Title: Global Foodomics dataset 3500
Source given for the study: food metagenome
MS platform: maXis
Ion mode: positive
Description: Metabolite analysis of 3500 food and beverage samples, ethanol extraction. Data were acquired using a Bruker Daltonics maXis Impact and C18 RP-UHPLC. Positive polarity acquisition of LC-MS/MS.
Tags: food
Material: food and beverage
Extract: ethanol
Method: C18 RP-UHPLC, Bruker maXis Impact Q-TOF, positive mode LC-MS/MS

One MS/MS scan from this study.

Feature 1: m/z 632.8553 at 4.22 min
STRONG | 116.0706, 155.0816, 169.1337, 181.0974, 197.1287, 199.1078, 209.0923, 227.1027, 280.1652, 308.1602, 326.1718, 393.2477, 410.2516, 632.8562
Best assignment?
Small ions: 169.1337 C9H17N2O+, 155.0816 C7H11N2O2+, 116.0706 C5H10NO2+.
